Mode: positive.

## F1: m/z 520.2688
vs (over 60%):
335.2581 [C21H35O3+]
s (25 to 60%):
67.0551 [C5H7+] / 81.0706 [C6H9+] / 184.0734 [C5H15NO4P+]
m (5 to 25%):
69.0706 [C5H9+] / 79.0549 [C6H7+] / 86.0972 [C5H12N+] / 93.0705 [C7H9+] / 95.0861 [C7H11+] / 185.0771
Annotation: Tentatively the lipid LPS 18:3 (C24H42NO9P, [M+H]+). Energy setting: 27.5.

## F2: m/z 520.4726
vs (over 60%):
248.2374 [C17H30N+]
m (5 to 25%):
67.0551 [C5H7+] / 79.0549 [C6H7+] / 81.0706 [C6H9+] / 91.0548 [C7H7+] / 93.0705 [C7H9+] / 94.0657 [C6H8N+] / 95.0735 / 262.2530 [C18H32N+] / 266.2480 [C17H32NO+]
Annotation: Tentatively the lipid Cer 33:3;O2 (C33H61NO3, [M+H]+). Energy setting: 27.5.

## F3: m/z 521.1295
vs (over 60%):
317.0657 [C16H13O7+]
m (5 to 25%):
69.0343 [C4H5O+] / 81.0342 [C5H5O+] / 85.0291 [C4H5O2+] / 97.0289 [C5H5O2+] / 109.0288 [C6H5O2+] / 127.0392 [C6H7O3+] / 153.0184 [C7H5O4+] / 187.0603 [C8H11O5+] / 302.0424 [C15H10O7+•]
Annotation: C24H25O13+; most likely C24H24O13 as [M+H]+. No structure assigned. Likely class: Flavonoids. Energy setting: 27.5.
Chance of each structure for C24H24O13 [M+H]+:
isorhamnetin 3-(6''-acetylgalactoside), COc1cc(-c2oc3cc(O)cc(O)c3c(=O)c2OC2OC(COC(C)=O)C(O)C(O)C2O)ccc1O (0.15)
something else (0.85)

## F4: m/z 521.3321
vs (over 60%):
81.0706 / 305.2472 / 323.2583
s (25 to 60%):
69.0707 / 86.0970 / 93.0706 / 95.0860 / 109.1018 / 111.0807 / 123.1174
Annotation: Fragments with one fitting formula: 123.1174 C9H15+, 111.0807 C7H11O+, 109.1018 C8H13+, 95.0860 C7H11+, 93.0706 C7H9+, 86.0970 C5H12N+, 81.0706 C6H9+. Commonly read as 86.0970 (leucine or isoleucine immonium), though other structures fit. No formula scored well. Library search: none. Energy setting: 27.5.

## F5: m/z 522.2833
vs (over 60%):
88.0400 [C3H6NO2+] / 337.2738 [C21H37O3+]
s (25 to 60%):
67.0551 [C5H7+] / 81.0706 [C6H9+] / 95.0861 [C7H11+] / 98.9848 [H4O4P+] / 106.0504 [C3H8NO3+] / 155.0107 [C3H8O5P+]
m (5 to 25%):
60.0453 [C2H6NO+] / 69.0708 [C5H9+]
Annotation: Tentatively the lipid LPS 18:2 (C24H44NO9P, [M+H]+). Energy setting: 27.5.

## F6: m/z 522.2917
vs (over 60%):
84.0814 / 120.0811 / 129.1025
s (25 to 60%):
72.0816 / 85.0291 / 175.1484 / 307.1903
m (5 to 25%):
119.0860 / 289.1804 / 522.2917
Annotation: Fragments with one fitting formula: 129.1025 C6H13N2O+, 120.0811 C8H10N+, 119.0860 C9H11+, 85.0291 C4H5O2+, 84.0814 C5H10N+. Commonly read as 120.0811 (phenylalanine immonium), 84.0814 (lysine or pipecolate immonium), though other structures fit. No formula scored well. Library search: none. Energy setting: 27.5.

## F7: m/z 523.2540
vs (over 60%):
95.0861 [C7H11+]
s (25 to 60%):
346.0836 / 361.1069
m (5 to 25%):
67.0551 [C5H7+] / 81.0342 [C5H5O+] / 85.0291 [C4H5O2+] / 93.0704 [C7H9+] / 107.0496 [C7H7O+] / 127.0392 [C6H7O3+] / 257.1901 [C18H25O+]
Annotation: Tentative composition C27H39O10+. Energy setting: 27.5.

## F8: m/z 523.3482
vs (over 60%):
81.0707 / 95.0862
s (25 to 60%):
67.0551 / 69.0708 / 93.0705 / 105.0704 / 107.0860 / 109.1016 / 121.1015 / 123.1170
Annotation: Fragments with one fitting formula: 123.1170 C9H15+, 121.1015 C9H13+, 109.1016 C8H13+, 107.0860 C8H11+, 105.0704 C8H9+, 95.0862 C7H11+, 93.0705 C7H9+, 81.0707 C6H9+. No formula scored well. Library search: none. Energy setting: 27.5.

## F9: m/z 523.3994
vs (over 60%):
523.3996 [C31H55O6+ precursor]
s (25 to 60%):
57.0708 [C4H9+] / 67.0550 [C5H7+] / 71.0863 [C5H11+] / 81.0342 [C5H5O+] / 81.0705 [C6H9+] / 95.0860 [C7H11+] / 193.1224 [C12H17O2+] / 211.1328 [C12H19O3+]
m (5 to 25%):
83.0862 [C6H11+]
Annotation: Tentative composition C31H55O6+. Energy setting: 27.5.

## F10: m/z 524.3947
vs (over 60%):
67.0551 [C5H7+] / 109.1015 [C8H13+] / 229.1435 [C12H21O4+] / 335.2581 [C21H35O3+]
s (25 to 60%):
81.0706 [C6H9+] / 95.0861 [C7H11+]
m (5 to 25%):
79.0550 [C6H7+] / 93.0704 [C7H9+] / 173.1176 [C9H17O3+] / 489.3568
Annotation: Tentative composition C30H54NO6+. Energy setting: 27.5.

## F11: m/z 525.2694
vs (over 60%):
277.2165 [C18H29O2+]
s (25 to 60%):
81.0706 [C6H9+] / 93.0705 [C7H9+] / 105.0704 [C8H9+] / 107.0496 [C7H7O+] / 119.0859 [C9H11+] / 133.1014 [C10H13+] / 135.0806 [C9H11O+] / 259.2056 [C18H27O+] / 260.1365
Annotation: C27H41O10+; most likely C27H40O10 as [M+H]+. No structure assigned. Energy setting: 27.5.

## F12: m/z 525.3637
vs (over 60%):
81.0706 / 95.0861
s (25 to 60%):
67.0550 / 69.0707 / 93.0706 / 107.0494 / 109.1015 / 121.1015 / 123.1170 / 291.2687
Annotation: Fragments with one fitting formula: 123.1170 C9H15+, 121.1015 C9H13+, 109.1015 C8H13+, 107.0494 C7H7O+, 95.0861 C7H11+, 93.0706 C7H9+, 81.0706 C6H9+, 67.0550 C5H7+. No formula scored well. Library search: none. Energy setting: 27.5.

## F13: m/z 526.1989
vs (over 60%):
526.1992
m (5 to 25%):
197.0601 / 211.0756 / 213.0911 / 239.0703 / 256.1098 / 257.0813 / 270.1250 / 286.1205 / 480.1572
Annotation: No formula scored well. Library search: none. Energy setting: 27.5.

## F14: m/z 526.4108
vs (over 60%):
67.0551 [C5H7+] / 109.1016 [C8H13+] / 229.1436 [C12H21O4+] / 337.2739 [C21H37O3+]
s (25 to 60%):
81.0706 [C6H9+] / 89.0604 / 95.0861 [C7H11+] / 491.3733 [C30H51O5+]
m (5 to 25%):
69.0707 [C5H9+] / 173.1177 [C9H17O3+]
Annotation: Tentative composition C30H56NO6+. Energy setting: 27.5.

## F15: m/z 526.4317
vs (over 60%):
89.0604 / 133.0861
s (25 to 60%):
57.0708 [C4H9+] / 71.0864 [C5H11+] / 85.1019 [C6H13+] / 177.1123
m (5 to 25%):
69.0708 [C5H9+] / 221.1382 / 327.2011 / 509.4060 [C27H57O8+]
Annotation: [M+NH4]+ of C27H56O8; a weak lead is CCCCCCCCCCCCCOCCOCCOCCOCCOCCOCCOCCO or something close to it. Likely class: Organooxygen compounds. Energy setting: 27.5.
Chance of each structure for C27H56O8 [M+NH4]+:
CCCCCCCCCCCCCOCCOCCOCCOCCOCCOCCOCCO (0.68)
CC(C)CCCCCCCCCCOCCOCCOCCOCCOCCOCCOCCO (0.04)
something else (0.28)

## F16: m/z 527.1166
vs (over 60%):
527.1156 [C24H24NaO12+ precursor]
s (25 to 60%):
365.0635 [C18H14NaO7+]
m (5 to 25%):
85.0289 [C4H5O2+] / 98.9757 / 321.1028
w (up to 5%):
107.0496 [C7H7O+] / 110.9756 / 127.0392 [C6H7O3+] / 219.0184 / 245.0500
Annotation: Tentative composition C24H24NaO12+. Energy setting: 27.5.

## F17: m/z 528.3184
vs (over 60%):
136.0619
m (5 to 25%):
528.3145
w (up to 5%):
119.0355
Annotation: Tentative composition C28H42N5O5+. Energy setting: 27.5.

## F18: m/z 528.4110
vs (over 60%):
89.0603 [C4H9O2+]
s (25 to 60%):
57.0708 [C4H9+] / 71.0864 [C5H11+] / 85.1019 [C6H13+] / 133.0861 [C6H13O3+]
m (5 to 25%):
67.0551 [C5H7+] / 81.0706 [C6H9+] / 177.1124 [C8H17O4+] / 229.2166 [C14H29O2+] / 511.3843 [C26H55O9+]
Annotation: [M+NH4]+ of C26H54O9; a weak lead is CCCCCCCCCCOCCOCCOCCOCCOCCOCCOCCOCCO or something close to it. Likely class: Organooxygen compounds. Energy setting: 27.5.
Chance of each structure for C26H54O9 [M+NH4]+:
CCCCCCCCCCOCCOCCOCCOCCOCCOCCOCCOCCO (0.69)
something else (0.31)

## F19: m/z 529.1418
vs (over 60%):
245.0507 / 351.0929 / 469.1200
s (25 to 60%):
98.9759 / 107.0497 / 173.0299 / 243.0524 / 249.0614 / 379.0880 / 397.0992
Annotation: Fragments with one fitting formula: 107.0497 C7H7O+. No formula scored well. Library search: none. Energy setting: 27.5.

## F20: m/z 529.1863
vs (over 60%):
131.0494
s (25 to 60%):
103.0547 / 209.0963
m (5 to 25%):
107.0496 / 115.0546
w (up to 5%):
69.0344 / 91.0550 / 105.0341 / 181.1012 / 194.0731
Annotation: Formula candidates: C31H29O8+ 0.80. If C31H29O8+: fragment formulas: 209.0963 C15H13O+, 131.0494 C9H7O+, 115.0546 C9H7+, 107.0496 C7H7O+, 103.0547 C8H7+. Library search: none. Energy setting: 27.5.

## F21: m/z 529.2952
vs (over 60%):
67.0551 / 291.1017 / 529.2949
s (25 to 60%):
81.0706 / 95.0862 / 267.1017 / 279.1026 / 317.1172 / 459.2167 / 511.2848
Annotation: Fragments with one fitting formula: 95.0862 C7H11+, 81.0706 C6H9+. No formula scored well. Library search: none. Energy setting: 27.5.

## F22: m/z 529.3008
vs (over 60%):
275.1999 / 349.2368
s (25 to 60%):
70.0847
m (5 to 25%):
67.0549 [C5H7+] / 79.0548 [C6H7+] / 81.0704 [C6H9+] / 93.0703 [C7H9+] / 95.0860 [C7H11+] / 105.0704 [C8H9+] / 107.0494 [C7H7O+]
Annotation: Composition C27H45O10+; not identified further. Energy setting: 27.5.
Chance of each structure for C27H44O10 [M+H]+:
CCC=CCC1C(=O)C=CC1CCCCCCCC(=O)OCC(O)COC1OC(CO)C(O)C(O)C1O (0.10)
something else (0.90)

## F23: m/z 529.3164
vs (over 60%):
177.0548 [C10H9O3+]
s (25 to 60%):
145.0285 [C9H5O2+]
m (5 to 25%):
67.0551 [C5H7+] / 81.0706 [C6H9+] / 89.0392 [C7H5+] / 95.0861 [C7H11+] / 117.0339 [C8H5O+] / 149.0600 [C9H9O2+]
w (up to 5%):
79.0550 [C6H7+] / 93.0704 [C7H9+]
Annotation: Tentative composition C31H45O7+. Energy setting: 27.5.

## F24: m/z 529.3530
vs (over 60%):
67.0551 [C5H7+] / 81.0706 [C6H9+] / 107.0496 [C7H7O+] / 179.1430 [C12H19O+] / 529.3538 [C32H49O6+ precursor]
s (25 to 60%):
79.0549 [C6H7+] / 91.0549 [C7H7+] / 93.0704 [C7H9+] / 95.0861 [C7H11+] / 227.1069 [C15H15O2+]
Annotation: Tentative composition C32H49O6+. Energy setting: 27.5.

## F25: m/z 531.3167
vs (over 60%):
67.0551 [C5H7+] / 79.0549 [C6H7+] / 81.0706 [C6H9+] / 351.2536 [C21H35O4+]
s (25 to 60%):
91.0549 [C7H7+] / 93.0706 [C7H9+] / 95.0861 [C7H11+] / 105.0704 [C8H9+] / 107.0859 [C8H11+] / 277.2164 [C18H29O2+]
Annotation: Tentatively the lipid MGMG 18:3;O (C27H46O10, [M+H]+). Energy setting: 27.5.

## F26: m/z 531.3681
vs (over 60%):
107.0495 [C7H7O+]
m (5 to 25%):
333.2785 / 425.3260
w (up to 5%):
67.0550 / 79.0549 / 81.0705 / 93.0704 / 95.0861 / 107.0859 / 531.3727 [C32H51O6+ precursor]
Annotation: Tentative composition C32H51O6+. Energy setting: 27.5.

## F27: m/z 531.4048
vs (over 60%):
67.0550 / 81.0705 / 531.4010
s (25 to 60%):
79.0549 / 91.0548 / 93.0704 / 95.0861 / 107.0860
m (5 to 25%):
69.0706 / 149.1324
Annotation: Fragments with one fitting formula: 107.0860 C8H11+, 95.0861 C7H11+, 93.0704 C7H9+, 91.0548 C7H7+, 81.0705 C6H9+, 79.0549 C6H7+, 69.0706 C5H9+. Commonly read as 91.0548 (benzyl or tropylium), though other structures fit. No formula scored well. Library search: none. Energy setting: 27.5.

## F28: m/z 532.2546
vs (over 60%):
97.0654 [C6H9O+] / 219.1017 [C13H15O3+]
s (25 to 60%):
123.0443 [C7H7O2+]
m (5 to 25%):
69.0707 [C5H9+] / 79.0550 [C6H7+] / 107.0495 [C7H7O+]
w (up to 5%):
55.0186 / 67.0551 / 81.0706 / 93.0703
Annotation: Tentative composition C28H38NO9+. Energy setting: 27.5.

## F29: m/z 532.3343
vs (over 60%):
72.0816 [C4H10N+] / 86.0971 [C5H12N+]
s (25 to 60%):
296.1971 [C15H26N3O3+]
m (5 to 25%):
107.0496 [C7H7O+] / 185.1651 [C10H21N2O+] / 187.1442 [C9H19N2O2+] / 197.1287 [C10H17N2O2+] / 213.1598 [C11H21N2O2+] / 215.1393 [C10H19N2O3+] / 314.2076 [C15H28N3O4+]
Annotation: C24H46N5O8+; most likely C24H45N5O8 as [M+H]+. No structure assigned. Likely class: Carboxylic acids and derivatives. Energy setting: 27.5.
Chance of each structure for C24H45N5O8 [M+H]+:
CCCC(NC(=O)C(N)C(C)CC)C(=O)NC(C(=O)NC(C(=O)NC(CO)C(=O)O)C(C)CC)C(C)O (in silico) (0.08)
CCC(C)C(N)C(=O)NC(C(=O)NC(CCO)C(=O)NC(C(=O)NC(C(=O)O)C(C)O)C(C)C)C(C)C (in silico) (0.04)
something else (0.88)

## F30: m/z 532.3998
vs (over 60%):
67.0551 [C5H7+] / 81.0705 [C6H9+] / 93.0701 [C7H9+] / 95.0861 [C7H11+] / 107.0495 [C7H7O+] / 109.1014 [C8H13+] / 119.0857 [C9H11+] / 161.1326 [C12H17+] / 383.2928 / 532.4028 [C32H54NO5+ precursor]
Annotation: C32H54NO5+; most likely C32H50O5 as [M+NH4]+. No structure assigned. Energy setting: 27.5.

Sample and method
Organism listed for the study: Bletilla striata
Acquired on: Q Exactive
Data set: Reference metabolome of Bletilla striata, several tissues, redundant spectra removed
